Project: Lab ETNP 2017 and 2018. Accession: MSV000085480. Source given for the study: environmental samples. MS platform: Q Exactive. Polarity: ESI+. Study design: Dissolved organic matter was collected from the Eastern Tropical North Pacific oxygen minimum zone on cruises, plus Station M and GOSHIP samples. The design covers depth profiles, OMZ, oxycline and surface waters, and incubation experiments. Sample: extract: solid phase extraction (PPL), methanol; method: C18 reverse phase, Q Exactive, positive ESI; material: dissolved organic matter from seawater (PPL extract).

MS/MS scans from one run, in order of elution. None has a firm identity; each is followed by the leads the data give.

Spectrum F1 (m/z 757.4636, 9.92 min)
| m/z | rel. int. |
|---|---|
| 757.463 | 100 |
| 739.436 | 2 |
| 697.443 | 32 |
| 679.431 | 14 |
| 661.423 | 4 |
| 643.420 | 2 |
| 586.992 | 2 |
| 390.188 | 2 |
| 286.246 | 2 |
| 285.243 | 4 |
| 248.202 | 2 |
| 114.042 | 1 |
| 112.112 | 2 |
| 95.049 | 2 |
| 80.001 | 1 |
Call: Mass differences fit C2H4O2 to 697.443. By mass alone: 112.112 C7H14N+, 95.049 C6H7O+.

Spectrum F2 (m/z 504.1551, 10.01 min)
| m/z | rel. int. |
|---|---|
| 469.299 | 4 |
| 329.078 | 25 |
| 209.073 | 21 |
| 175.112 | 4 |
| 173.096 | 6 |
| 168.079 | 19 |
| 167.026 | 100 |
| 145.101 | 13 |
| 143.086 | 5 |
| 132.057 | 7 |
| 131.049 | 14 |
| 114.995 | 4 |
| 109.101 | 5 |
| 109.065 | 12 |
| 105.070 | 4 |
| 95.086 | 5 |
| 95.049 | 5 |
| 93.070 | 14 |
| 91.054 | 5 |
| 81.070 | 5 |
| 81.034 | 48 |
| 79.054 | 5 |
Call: By mass alone: 143.086 C11H11+, 109.101 C8H13+, 109.065 C7H9O+, 95.049 C6H7O+, 93.070 C7H9+, 91.054 C7H7+, 81.070 C6H9+, 81.034 C5H5O+.

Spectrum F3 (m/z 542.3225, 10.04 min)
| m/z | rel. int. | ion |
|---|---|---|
| 498.288 | 40 |  |
| 483.247 | 31 | C23H41NaO7P+ loss of C3H9N |
| 480.278 | 14 |  |
| 455.277 | 5 |  |
| 454.300 | 20 |  |
| 436.293 | 23 |  |
| 385.122 | 4 |  |
| 341.054 | 4 |  |
| 199.169 | 100 | C12H23O2+ |
| 184.073 | 7 |  |
| 161.097 | 4 |  |
| 158.904 | 4 |  |
| 135.117 | 4 |  |
| 133.086 | 7 |  |
| 121.102 | 6 |  |
| 107.086 | 5 | C8H11+ |
| 105.070 | 4 |  |
| 104.107 | 62 | C5H14NO+ |
| 95.085 | 7 | C7H11+ |
| 89.060 | 4 |  |
| 86.097 | 5 | C5H12N+ |
| 81.070 | 4 | C6H9+ |
Call: Likely formula C26H50NO7P ([M+Na]+, ion C26H50NNaO7P+). Likely class: Glycerophospholipids. This scan alone may not settle the call.

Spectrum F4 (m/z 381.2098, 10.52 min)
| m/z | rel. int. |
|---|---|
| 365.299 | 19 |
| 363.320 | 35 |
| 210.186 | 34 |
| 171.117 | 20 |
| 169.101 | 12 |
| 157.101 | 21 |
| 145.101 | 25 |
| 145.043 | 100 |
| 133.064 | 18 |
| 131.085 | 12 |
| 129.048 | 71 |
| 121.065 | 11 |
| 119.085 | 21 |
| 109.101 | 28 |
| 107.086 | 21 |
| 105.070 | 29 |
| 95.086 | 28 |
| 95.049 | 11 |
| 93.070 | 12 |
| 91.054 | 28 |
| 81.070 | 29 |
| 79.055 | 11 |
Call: By mass alone: 171.117 C13H15+, 169.101 C13H13+, 157.101 C12H13+, 133.064 C9H9O+, 131.085 C10H11+, 121.065 C8H9O+, 119.085 C9H11+, 109.101 C8H13+, 107.086 C8H11+, 105.070 C8H9+, 95.086 C7H11+, 95.049 C6H7O+, 93.070 C7H9+, 91.054 C7H7+, 81.070 C6H9+, 79.055 C6H7+.

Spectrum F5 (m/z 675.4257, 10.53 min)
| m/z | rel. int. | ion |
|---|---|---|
| 279.174 | 4 | C20H23O+ |
| 239.142 | 4 | C17H19O+ |
| 225.128 | 4 |  |
| 173.096 | 4 |  |
| 161.097 | 6 | C11H13O+ |
| 159.081 | 4 | C11H11O+ |
| 149.096 | 29 | C10H13O+ |
| 147.081 | 6 | C10H11O+ |
| 145.101 | 7 |  |
| 143.086 | 3 |  |
| 137.096 | 4 | C9H13O+ |
| 135.080 | 4 | C9H11O+ |
| 133.086 | 17 |  |
| 121.101 | 12 |  |
| 119.086 | 11 | C9H11+ |
| 109.101 | 100 | C8H13+ |
| 107.086 | 5 | C8H11+ |
| 105.070 | 5 | C8H9+ |
| 91.054 | 5 | C7H7+ |
| 89.060 | 33 |  |
| 85.101 | 5 | C6H13+ |
| 81.070 | 6 | C6H9+ |
Call: [M+H]+ of C42H58O7; a weak lead is CC(=O)OC1CC(C)(C)C(=C=CC(=CC=CC(C)=CC=CC=C(C)C=CC=C(C)C(=O)CC23OC2(C)CC(O)CC3(C)C)CO)C(C)(O)C1 or something close to it. Likely class: Prenol lipids.
Ranked candidates for C42H58O7 [M+H]+: CC(=O)OC1CC(C)(C)C(=C=CC(=CC=CC(C)=CC=CC=C(C)C=CC=C(C)C(=O)CC23OC2(C)CC(O)CC3(C)C)CO)C(C)(O)C1: 0.26; CC(=O)OC1CC(C)(C)C(=C2OC2C(C)=CC=CC(C)=CC=CC=C(C)C=CC=C(C)C(=O)CC23OC2(C)CC(O)CC3(C)C)C(C)(O)C1: 0.04; something else: 0.70

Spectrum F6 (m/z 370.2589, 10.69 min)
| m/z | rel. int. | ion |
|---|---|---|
| 352.321 | 31 |  |
| 352.228 | 13 |  |
| 335.294 | 100 |  |
| 317.284 | 22 |  |
| 308.237 | 18 |  |
| 227.128 | 62 | C12H19O4+ loss of C8H17NO |
| 165.091 | 36 | C10H13O2+ |
| 163.148 | 11 | C12H19+ |
| 137.133 | 15 | C10H17+ |
| 135.117 | 13 | C10H15+ |
| 133.086 | 12 |  |
| 123.117 | 23 | C9H15+ |
| 121.101 | 18 |  |
| 121.065 | 48 | C8H9O+ |
| 109.101 | 39 | C8H13+ |
| 107.086 | 13 | C8H11+ |
| 95.086 | 64 | C7H11+ |
| 93.070 | 19 | C7H9+ |
| 89.060 | 18 |  |
| 85.101 | 21 | C6H13+ |
| 83.086 | 14 | C6H11+ |
| 81.070 | 53 | C6H9+ |
Call: Tentative composition C20H36NO5+.

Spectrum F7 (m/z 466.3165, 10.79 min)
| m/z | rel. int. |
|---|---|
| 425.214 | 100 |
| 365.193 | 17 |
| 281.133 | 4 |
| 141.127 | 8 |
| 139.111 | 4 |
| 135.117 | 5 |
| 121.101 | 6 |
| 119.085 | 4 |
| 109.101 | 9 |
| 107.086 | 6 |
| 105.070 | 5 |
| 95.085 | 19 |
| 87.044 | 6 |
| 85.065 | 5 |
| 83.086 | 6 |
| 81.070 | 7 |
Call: By mass alone: 141.127 C9H17O+, 135.117 C10H15+, 109.101 C8H13+, 107.086 C8H11+, 105.070 C8H9+, 95.085 C7H11+, 87.044 C4H7O2+, 83.086 C6H11+, 81.070 C6H9+.

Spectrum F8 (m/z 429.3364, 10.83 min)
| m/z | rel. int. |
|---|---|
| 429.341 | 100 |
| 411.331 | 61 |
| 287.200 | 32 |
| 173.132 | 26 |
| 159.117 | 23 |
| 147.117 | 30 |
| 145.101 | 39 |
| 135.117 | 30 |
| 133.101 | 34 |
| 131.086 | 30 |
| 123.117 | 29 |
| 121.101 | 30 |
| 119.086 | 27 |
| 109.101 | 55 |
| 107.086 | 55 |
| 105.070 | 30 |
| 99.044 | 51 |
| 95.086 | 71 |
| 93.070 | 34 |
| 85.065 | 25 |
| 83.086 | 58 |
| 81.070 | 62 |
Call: By mass alone: 173.132 C13H17+, 159.117 C12H15+, 147.117 C11H15+, 135.117 C10H15+, 131.086 C10H11+, 123.117 C9H15+, 119.086 C9H11+, 109.101 C8H13+, 107.086 C8H11+, 105.070 C8H9+, 99.044 C5H7O2+, 95.086 C7H11+, 93.070 C7H9+, 85.065 C5H9O+, 83.086 C6H11+, 81.070 C6H9+.

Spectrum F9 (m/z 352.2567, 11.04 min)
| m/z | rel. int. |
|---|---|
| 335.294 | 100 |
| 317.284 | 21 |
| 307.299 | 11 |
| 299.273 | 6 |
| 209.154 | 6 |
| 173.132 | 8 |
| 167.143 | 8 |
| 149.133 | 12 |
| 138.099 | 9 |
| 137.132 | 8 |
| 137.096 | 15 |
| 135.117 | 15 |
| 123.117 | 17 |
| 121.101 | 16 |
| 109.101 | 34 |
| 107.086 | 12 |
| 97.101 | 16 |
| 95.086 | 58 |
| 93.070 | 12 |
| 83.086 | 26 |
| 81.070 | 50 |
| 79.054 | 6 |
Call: By mass alone: 167.143 C11H19O+, 149.133 C11H17+, 137.132 C10H17+, 137.096 C9H13O+, 135.117 C10H15+, 123.117 C9H15+, 109.101 C8H13+, 107.086 C8H11+, 97.101 C7H13+, 95.086 C7H11+, 93.070 C7H9+, 83.086 C6H11+, 81.070 C6H9+, 79.054 C6H7+.

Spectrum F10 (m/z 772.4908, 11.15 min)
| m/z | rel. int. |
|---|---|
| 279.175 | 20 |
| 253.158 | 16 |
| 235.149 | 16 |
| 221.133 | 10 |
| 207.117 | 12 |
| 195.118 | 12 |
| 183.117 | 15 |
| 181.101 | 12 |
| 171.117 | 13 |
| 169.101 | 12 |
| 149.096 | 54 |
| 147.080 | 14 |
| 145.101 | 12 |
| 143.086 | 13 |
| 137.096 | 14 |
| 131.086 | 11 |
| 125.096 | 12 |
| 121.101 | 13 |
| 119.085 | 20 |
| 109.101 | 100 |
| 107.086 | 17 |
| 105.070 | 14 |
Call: By mass alone: 171.117 C13H15+, 169.101 C13H13+, 149.096 C10H13O+, 143.086 C11H11+, 137.096 C9H13O+, 131.086 C10H11+, 125.096 C8H13O+, 119.085 C9H11+, 109.101 C8H13+, 107.086 C8H11+, 105.070 C8H9+.

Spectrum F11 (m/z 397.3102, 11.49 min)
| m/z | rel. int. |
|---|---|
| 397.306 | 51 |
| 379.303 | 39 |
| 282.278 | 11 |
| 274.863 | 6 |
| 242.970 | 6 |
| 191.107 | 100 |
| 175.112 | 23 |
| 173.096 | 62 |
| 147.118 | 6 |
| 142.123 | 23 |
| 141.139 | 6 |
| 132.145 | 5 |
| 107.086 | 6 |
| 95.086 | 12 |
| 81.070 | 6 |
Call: By mass alone: 142.123 C8H16NO+, 141.139 C8H17N2+, 107.086 C8H11+, 95.086 C7H11+, 81.070 C6H9+.

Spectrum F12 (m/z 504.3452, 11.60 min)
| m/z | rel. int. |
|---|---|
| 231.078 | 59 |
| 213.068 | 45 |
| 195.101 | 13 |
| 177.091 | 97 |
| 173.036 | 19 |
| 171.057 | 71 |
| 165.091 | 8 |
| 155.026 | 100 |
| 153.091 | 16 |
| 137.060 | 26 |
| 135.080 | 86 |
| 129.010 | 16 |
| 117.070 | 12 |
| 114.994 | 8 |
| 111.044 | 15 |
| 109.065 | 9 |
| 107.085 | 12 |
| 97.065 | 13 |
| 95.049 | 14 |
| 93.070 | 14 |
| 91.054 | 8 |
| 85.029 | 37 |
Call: Ranked ion formulas (unconfirmed): C26H51NO6P+ 0.72. If right, neutral C26H50NO6P, [M+H]+. Under C26H51NO6P+: peaks explained: 231.078 C10H16O4P+, 213.068 C10H14O3P+, 195.101 C11H15O3+, 177.091 C11H13O2+, 173.036 C7H10O3P+, 165.091 C10H13O2+, 153.091 C9H13O2+, 137.060 C8H9O2+, 135.080 C9H11O+, 117.070 C9H9+, 111.044 C6H7O2+, 109.065 C7H9O+, 107.085 C8H11+, 97.065 C6H9O+, 95.049 C6H7O+, 93.070 C7H9+, 91.054 C7H7+, 85.029 C4H5O2+.

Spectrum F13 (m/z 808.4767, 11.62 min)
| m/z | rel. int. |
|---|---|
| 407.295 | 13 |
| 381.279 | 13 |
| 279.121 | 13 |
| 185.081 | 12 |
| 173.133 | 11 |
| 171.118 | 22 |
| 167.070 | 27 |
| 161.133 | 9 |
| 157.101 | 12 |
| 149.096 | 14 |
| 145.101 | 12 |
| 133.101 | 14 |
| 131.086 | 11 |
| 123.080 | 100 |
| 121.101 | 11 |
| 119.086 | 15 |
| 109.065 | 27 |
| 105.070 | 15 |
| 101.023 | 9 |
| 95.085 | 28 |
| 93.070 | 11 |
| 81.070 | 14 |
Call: By mass alone: 161.133 C12H17+, 157.101 C12H13+, 149.096 C10H13O+, 131.086 C10H11+, 123.080 C8H11O+, 119.086 C9H11+, 109.065 C7H9O+, 105.070 C8H9+, 101.023 C4H5O3+, 95.085 C7H11+, 93.070 C7H9+, 81.070 C6H9+.

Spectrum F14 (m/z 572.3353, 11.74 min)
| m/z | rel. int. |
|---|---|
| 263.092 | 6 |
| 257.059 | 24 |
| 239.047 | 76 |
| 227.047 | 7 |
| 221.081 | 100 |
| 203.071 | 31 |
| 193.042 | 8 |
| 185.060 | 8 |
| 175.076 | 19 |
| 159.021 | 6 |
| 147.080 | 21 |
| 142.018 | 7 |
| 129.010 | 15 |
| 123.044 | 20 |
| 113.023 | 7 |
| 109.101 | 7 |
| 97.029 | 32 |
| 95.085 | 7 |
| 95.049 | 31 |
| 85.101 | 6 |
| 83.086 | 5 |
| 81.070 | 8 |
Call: By mass alone: 123.044 C7H7O2+, 113.023 C5H5O3+, 109.101 C8H13+, 97.029 C5H5O2+, 95.085 C7H11+, 95.049 C6H7O+, 85.101 C6H13+, 83.086 C6H11+, 81.070 C6H9+.

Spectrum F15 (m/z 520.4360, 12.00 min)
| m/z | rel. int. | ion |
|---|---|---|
| 502.427 | 10 | C32H56NO3+ loss of H2O |
| 484.415 | 27 | C32H54NO2+ loss of 2 H2O |
| 466.405 | 22 | C32H52NO+ loss of 3 H2O |
| 454.406 | 9 | C31H52NO+ loss of CH6O3 |
| 338.269 | 9 | C20H36NO3+ loss of C12H22O |
| 320.258 | 32 | C20H34NO2+ |
| 278.249 | 19 | C18H32NO+ |
| 260.237 | 100 | C18H30N+ |
| 243.212 | 36 | C18H27+ |
| 224.201 | 85 | C14H26NO+ |
| 177.054 | 9 |  |
| 145.101 | 10 |  |
| 131.085 | 21 | C10H11+ |
| 123.117 | 25 | C9H15+ |
| 119.086 | 10 | C9H11+ |
| 117.070 | 26 | C9H9+ |
| 109.101 | 50 | C8H13+ |
| 95.086 | 49 | C7H11+ |
| 93.070 | 16 | C7H9+ |
| 91.054 | 18 | C7H7+ |
| 81.070 | 48 | C6H9+ |
| 79.054 | 10 | C6H7+ |
Call: Likely the lipid Cer 32:4;O3 (C32H57NO4, [M+H]+).

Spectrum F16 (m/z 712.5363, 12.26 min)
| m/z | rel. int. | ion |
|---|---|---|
| 532.472 | 10 | C34H62NO3+ loss of C6H12O6 |
| 514.461 | 9 | C34H60NO2+ loss of C6H14O7 |
| 368.317 | 13 |  |
| 278.248 | 12 | C18H32NO+ |
| 272.258 | 17 | C16H34NO2+ |
| 260.237 | 100 | C18H30N+ |
| 243.211 | 35 | C18H27+ |
| 215.180 | 7 | C16H23+ |
| 159.117 | 15 | C12H15+ |
| 145.101 | 9 |  |
| 133.101 | 7 |  |
| 131.085 | 15 | C10H11+ |
| 123.117 | 9 | C9H15+ |
| 119.086 | 8 | C9H11+ |
| 117.070 | 16 | C9H9+ |
| 109.101 | 16 | C8H13+ |
| 95.085 | 17 | C7H11+ |
| 91.054 | 9 | C7H7+ |
| 83.086 | 9 | C6H11+ |
| 82.065 | 14 | C5H8N+ |
| 81.070 | 17 | C6H9+ |
| 79.054 | 9 | C6H7+ |
Call: A weak lead: HexCer 34:3;O3, C40H73NO9, [M+H]+.

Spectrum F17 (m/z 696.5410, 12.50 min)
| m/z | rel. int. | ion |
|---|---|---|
| 678.529 | 8 | C40H72NO7+ loss of H2O |
| 516.477 | 16 | C34H62NO2+ loss of C6H12O6 |
| 352.320 | 7 | C22H42NO2+ |
| 278.248 | 11 | C18H32NO+ |
| 260.237 | 100 | C18H30N+ |
| 256.263 | 17 | C16H34NO+ |
| 243.211 | 19 | C18H27+ |
| 215.180 | 5 | C16H23+ |
| 159.116 | 7 | C12H15+ |
| 145.101 | 6 |  |
| 134.096 | 3 |  |
| 131.085 | 7 | C10H11+ |
| 123.117 | 6 | C9H15+ |
| 119.085 | 5 | C9H11+ |
| 117.070 | 6 | C9H9+ |
| 109.101 | 8 | C8H13+ |
| 96.081 | 3 |  |
| 95.086 | 10 | C7H11+ |
| 91.054 | 4 | C7H7+ |
| 82.065 | 5 | C5H8N+ |
| 81.070 | 10 | C6H9+ |
| 79.055 | 6 | C6H7+ |
Call: A weak lead: HexCer 34:3;O2, C40H73NO8, [M+H]+.

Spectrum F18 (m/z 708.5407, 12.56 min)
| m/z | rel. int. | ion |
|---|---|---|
| 546.485 | 18 |  |
| 530.492 | 9 | C35H64NO2+ loss of C6H10O6 |
| 528.482 | 11 |  |
| 368.316 | 22 | C22H42NO3+ |
| 292.264 | 12 | C19H34NO+ |
| 275.236 | 17 | C19H31O+ |
| 274.253 | 50 | C19H32N+ |
| 272.258 | 33 | C16H34NO2+ |
| 257.226 | 100 | C19H29+ |
| 173.133 | 22 | C13H17+ |
| 159.117 | 17 | C12H15+ |
| 147.117 | 10 | C11H15+ |
| 145.101 | 22 |  |
| 131.085 | 21 | C10H11+ |
| 123.117 | 15 | C9H15+ |
| 119.085 | 11 | C9H11+ |
| 109.101 | 18 | C8H13+ |
| 105.070 | 12 | C8H9+ |
| 95.086 | 33 | C7H11+ |
| 93.070 | 9 | C7H9+ |
| 81.070 | 69 | C6H9+ |
| 79.054 | 15 | C6H7+ |
Call: Likely formula C41H75NO9 ([M+H-H2O]+, ion C41H74NO8+). Likely class: Sphingolipids.

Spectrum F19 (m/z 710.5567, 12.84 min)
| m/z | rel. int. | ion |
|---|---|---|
| 692.542 | 10 |  |
| 530.492 | 35 | C35H64NO2+ loss of C6H12O6 |
| 512.483 | 11 | C35H62NO+ loss of C6H14O7 |
| 352.320 | 14 | C22H42NO2+ |
| 292.263 | 30 | C19H34NO+ |
| 275.235 | 23 |  |
| 274.252 | 100 | C19H32N+ |
| 257.226 | 84 | C19H29+ |
| 256.263 | 57 | C16H34NO+ |
| 231.210 | 8 | C17H27+ |
| 173.132 | 17 | C13H17+ |
| 159.117 | 19 | C12H15+ |
| 145.101 | 25 |  |
| 133.101 | 11 |  |
| 131.086 | 22 | C10H11+ |
| 119.086 | 10 | C9H11+ |
| 109.101 | 18 | C8H13+ |
| 105.070 | 14 | C8H9+ |
| 95.085 | 40 | C7H11+ |
| 82.065 | 9 | C5H8N+ |
| 81.070 | 55 | C6H9+ |
| 79.054 | 11 | C6H7+ |
Call: Likely the lipid HexCer 35:3;O2 (C41H75NO8, [M+H]+).
